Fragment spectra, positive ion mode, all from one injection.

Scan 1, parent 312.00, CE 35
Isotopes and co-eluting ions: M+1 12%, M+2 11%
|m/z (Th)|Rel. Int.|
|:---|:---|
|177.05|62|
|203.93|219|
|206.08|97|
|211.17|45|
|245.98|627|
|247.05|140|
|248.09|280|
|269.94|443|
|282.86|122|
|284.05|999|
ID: Reads as inorganic or metal-containing ion. A better scan would help confirm this. Confidence 0.78. Elutes at 4.4 min.

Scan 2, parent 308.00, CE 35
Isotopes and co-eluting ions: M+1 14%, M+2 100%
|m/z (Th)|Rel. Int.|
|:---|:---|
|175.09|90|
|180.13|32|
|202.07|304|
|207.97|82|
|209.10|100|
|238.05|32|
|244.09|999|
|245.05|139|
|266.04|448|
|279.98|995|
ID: Reads as inorganic or metal-containing ion. A better scan would help confirm this. Confidence 0.78. Elutes at 4.4 min.

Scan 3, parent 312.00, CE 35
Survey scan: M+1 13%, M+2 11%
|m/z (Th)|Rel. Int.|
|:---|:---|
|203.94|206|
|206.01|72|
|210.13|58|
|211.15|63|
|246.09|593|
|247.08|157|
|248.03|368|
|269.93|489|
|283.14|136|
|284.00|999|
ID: Reads as inorganic or metal-containing ion. A better scan would help confirm this. Confidence 0.78. Elutes at 4.4 min.

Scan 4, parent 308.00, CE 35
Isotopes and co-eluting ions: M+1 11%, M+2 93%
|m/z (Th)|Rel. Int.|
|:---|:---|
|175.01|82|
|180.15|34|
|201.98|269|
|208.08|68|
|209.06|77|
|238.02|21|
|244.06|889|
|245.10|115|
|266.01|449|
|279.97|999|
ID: Reads as inorganic or metal-containing ion. A better scan would help confirm this. Confidence 0.78. Elutes at 4.4 min.

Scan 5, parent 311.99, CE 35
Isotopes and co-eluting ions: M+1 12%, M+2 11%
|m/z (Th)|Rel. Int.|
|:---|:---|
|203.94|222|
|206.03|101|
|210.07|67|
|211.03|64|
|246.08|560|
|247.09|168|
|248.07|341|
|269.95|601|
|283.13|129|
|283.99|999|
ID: Reads as inorganic or metal-containing ion. A better scan would help confirm this. Confidence 0.78. Elutes at 4.4 min.

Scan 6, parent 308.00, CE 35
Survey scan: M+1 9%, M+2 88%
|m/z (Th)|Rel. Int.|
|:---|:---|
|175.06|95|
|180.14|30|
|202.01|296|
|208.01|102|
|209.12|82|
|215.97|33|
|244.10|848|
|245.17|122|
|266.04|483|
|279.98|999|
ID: Reads as inorganic or metal-containing ion. A better scan would help confirm this. Confidence 0.78. Elutes at 4.4 min.

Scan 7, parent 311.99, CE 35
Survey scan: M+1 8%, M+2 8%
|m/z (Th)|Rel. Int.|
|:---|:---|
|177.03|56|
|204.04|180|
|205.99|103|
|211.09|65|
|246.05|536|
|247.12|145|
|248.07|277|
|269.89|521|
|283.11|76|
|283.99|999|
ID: Reads as inorganic or metal-containing ion. A better scan would help confirm this. Confidence 0.78. Elutes at 4.4 min.

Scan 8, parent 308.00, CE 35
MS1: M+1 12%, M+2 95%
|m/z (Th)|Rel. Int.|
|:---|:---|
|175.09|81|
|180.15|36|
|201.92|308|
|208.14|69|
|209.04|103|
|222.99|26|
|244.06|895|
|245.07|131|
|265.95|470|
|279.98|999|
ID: Reads as inorganic or metal-containing ion. A better scan would help confirm this. Confidence 0.78. Elutes at 4.4 min.

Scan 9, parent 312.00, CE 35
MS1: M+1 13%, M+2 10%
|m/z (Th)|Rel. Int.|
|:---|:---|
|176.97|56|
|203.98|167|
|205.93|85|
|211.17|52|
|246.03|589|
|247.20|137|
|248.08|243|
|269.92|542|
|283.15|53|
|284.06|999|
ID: Reads as inorganic or metal-containing ion. A better scan would help confirm this. Confidence 0.78. Elutes at 4.5 min.

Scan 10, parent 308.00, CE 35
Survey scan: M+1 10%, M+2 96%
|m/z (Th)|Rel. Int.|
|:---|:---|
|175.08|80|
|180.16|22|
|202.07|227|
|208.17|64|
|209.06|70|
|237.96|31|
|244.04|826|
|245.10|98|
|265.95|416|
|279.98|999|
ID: Reads as inorganic or metal-containing ion. A better scan would help confirm this. Confidence 0.78. Elutes at 4.5 min.

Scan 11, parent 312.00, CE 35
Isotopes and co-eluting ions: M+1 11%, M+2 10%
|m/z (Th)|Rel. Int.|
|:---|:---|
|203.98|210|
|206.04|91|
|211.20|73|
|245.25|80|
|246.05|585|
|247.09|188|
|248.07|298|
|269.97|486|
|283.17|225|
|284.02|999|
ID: Reads as inorganic or metal-containing ion. A better scan would help confirm this. Confidence 0.78. Elutes at 4.5 min.

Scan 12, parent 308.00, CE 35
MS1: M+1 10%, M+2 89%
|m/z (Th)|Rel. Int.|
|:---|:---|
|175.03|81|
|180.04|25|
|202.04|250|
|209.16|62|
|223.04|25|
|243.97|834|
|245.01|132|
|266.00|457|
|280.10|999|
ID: Reads as inorganic or metal-containing ion. A better scan would help confirm this. Confidence 0.78. Elutes at 4.5 min.

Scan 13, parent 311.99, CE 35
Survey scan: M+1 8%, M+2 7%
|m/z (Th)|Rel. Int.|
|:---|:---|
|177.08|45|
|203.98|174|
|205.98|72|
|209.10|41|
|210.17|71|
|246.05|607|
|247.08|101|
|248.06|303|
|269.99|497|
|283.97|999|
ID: Reads as inorganic or metal-containing ion. A better scan would help confirm this. Confidence 0.78. Elutes at 4.5 min.

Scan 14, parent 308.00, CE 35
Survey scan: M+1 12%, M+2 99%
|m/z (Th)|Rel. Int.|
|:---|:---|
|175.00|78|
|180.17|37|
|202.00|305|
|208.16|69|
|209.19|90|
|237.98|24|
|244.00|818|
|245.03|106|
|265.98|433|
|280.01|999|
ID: Reads as inorganic or metal-containing ion. A better scan would help confirm this. Confidence 0.78. Elutes at 4.5 min.

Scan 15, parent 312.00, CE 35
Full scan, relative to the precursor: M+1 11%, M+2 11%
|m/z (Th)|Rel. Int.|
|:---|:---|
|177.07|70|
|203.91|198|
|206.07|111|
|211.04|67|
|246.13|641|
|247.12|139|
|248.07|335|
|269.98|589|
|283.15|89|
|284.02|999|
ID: Reads as inorganic or metal-containing ion. A better scan would help confirm this. Confidence 0.78. Elutes at 4.5 min.

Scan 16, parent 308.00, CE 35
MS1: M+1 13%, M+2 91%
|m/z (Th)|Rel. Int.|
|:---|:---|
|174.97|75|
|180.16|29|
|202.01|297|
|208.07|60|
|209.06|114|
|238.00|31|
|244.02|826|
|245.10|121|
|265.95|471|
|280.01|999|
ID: Reads as inorganic or metal-containing ion. A better scan would help confirm this. Confidence 0.78. Elutes at 4.5 min.

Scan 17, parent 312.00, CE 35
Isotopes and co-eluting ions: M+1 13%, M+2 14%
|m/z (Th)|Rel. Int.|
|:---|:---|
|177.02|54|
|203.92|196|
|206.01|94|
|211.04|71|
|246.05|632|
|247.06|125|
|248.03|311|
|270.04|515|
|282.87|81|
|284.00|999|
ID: Reads as inorganic or metal-containing ion. A better scan would help confirm this. Confidence 0.78. Elutes at 4.6 min.

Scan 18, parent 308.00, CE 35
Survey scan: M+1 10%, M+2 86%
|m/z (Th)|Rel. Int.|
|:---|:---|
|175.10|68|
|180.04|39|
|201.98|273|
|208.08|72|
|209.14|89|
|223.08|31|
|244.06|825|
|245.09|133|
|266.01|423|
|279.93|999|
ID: Reads as inorganic or metal-containing ion. A better scan would help confirm this. Confidence 0.78. Elutes at 4.6 min.

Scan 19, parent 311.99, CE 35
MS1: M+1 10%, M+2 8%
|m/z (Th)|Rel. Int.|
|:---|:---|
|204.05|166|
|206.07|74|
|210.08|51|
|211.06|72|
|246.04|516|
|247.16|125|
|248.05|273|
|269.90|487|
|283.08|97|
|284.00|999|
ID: Reads as inorganic or metal-containing ion. A better scan would help confirm this. Confidence 0.78. Elutes at 4.6 min.

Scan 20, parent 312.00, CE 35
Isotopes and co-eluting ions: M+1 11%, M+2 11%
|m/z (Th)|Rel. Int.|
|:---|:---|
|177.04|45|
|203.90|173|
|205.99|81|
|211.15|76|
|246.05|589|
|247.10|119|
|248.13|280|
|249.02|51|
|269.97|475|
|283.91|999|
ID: Reads as inorganic or metal-containing ion. A better scan would help confirm this. Confidence 0.78. Elutes at 4.6 min.

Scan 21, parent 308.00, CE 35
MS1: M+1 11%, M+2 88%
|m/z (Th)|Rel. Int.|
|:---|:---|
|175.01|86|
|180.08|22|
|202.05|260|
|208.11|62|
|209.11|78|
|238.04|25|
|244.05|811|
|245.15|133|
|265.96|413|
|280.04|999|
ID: Reads as inorganic or metal-containing ion. A better scan would help confirm this. Confidence 0.78. Elutes at 4.6 min.

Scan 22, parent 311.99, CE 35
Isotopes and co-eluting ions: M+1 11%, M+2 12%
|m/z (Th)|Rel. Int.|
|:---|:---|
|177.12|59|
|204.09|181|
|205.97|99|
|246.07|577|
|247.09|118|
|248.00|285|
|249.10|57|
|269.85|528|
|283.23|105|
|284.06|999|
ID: Reads as inorganic or metal-containing ion. A better scan would help confirm this. Confidence 0.78. Elutes at 4.6 min.

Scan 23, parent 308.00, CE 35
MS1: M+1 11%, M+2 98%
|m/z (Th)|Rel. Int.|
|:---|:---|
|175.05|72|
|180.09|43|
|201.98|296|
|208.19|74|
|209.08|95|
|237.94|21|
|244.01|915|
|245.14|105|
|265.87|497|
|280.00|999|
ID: Reads as inorganic or metal-containing ion. A better scan would help confirm this. Confidence 0.78. Elutes at 4.6 min.

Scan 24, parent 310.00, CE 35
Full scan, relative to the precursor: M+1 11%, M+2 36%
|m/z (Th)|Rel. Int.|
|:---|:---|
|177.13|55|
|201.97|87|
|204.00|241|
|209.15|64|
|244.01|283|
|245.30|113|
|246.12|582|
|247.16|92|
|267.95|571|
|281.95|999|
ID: Reads as inorganic or metal-containing ion. A better scan would help confirm this. Confidence 0.78. Elutes at 4.6 min.

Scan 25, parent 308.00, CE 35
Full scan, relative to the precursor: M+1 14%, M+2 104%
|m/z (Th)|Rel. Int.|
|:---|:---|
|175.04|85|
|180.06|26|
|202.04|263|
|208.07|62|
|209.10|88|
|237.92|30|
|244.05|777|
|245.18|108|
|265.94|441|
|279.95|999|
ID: Reads as inorganic or metal-containing ion. Confidence 0.80. Elutes at 4.7 min.

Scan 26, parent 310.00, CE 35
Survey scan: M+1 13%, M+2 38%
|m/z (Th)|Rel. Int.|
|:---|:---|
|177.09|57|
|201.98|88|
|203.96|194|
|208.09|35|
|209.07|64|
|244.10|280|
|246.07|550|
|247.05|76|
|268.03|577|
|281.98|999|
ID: Reads as inorganic or metal-containing ion. A better scan would help confirm this. Confidence 0.78. Elutes at 4.7 min.

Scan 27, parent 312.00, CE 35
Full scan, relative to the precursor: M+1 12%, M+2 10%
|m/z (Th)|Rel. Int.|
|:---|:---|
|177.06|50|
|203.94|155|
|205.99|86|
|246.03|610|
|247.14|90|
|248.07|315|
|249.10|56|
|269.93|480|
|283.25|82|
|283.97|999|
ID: Reads as inorganic or metal-containing ion. A better scan would help confirm this. Confidence 0.78. Elutes at 4.7 min.

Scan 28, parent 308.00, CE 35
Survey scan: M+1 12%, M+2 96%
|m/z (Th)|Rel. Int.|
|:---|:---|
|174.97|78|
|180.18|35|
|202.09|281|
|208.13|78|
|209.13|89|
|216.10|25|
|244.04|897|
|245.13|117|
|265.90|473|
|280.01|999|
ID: Reads as inorganic or metal-containing ion. A better scan would help confirm this. Confidence 0.78. Elutes at 4.7 min.

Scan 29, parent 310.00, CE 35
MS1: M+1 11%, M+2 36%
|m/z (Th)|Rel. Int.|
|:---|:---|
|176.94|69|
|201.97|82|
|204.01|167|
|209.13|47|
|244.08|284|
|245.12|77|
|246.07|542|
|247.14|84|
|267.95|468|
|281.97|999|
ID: Reads as inorganic or metal-containing ion. A better scan would help confirm this. Confidence 0.78. Elutes at 4.7 min.

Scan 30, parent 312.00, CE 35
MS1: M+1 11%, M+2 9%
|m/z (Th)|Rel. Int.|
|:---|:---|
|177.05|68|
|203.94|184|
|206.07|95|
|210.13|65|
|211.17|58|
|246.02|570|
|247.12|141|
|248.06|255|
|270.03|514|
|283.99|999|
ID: Reads as inorganic or metal-containing ion. A better scan would help confirm this. Confidence 0.78. Elutes at 4.7 min.

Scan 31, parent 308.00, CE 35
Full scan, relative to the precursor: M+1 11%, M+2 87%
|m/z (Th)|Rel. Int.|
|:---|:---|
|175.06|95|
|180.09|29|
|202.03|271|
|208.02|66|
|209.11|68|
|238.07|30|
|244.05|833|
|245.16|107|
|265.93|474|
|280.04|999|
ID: Reads as inorganic or metal-containing ion. A better scan would help confirm this. Confidence 0.78. Elutes at 4.7 min.

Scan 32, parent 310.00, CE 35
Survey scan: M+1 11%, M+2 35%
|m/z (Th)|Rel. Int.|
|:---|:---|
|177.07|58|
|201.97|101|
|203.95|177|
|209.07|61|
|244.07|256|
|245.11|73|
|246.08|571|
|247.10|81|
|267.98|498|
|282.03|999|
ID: Reads as inorganic or metal-containing ion. A better scan would help confirm this. Confidence 0.78. Elutes at 4.7 min.

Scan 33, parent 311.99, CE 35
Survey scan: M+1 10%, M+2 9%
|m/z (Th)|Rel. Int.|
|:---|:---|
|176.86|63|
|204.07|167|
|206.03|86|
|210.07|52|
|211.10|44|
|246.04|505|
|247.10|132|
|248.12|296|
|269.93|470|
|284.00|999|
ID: Reads as inorganic or metal-containing ion. A better scan would help confirm this. Confidence 0.78. Elutes at 4.7 min.

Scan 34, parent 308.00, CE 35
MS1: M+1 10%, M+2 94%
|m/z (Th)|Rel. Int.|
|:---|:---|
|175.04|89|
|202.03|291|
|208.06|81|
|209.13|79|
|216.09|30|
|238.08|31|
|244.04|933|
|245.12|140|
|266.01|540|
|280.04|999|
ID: Reads as inorganic or metal-containing ion. A better scan would help confirm this. Confidence 0.78. Elutes at 4.7 min.

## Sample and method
Acquired on: LTQ-FT (Thermo Fisher Scientific)
Run details: blank or medium control
Study: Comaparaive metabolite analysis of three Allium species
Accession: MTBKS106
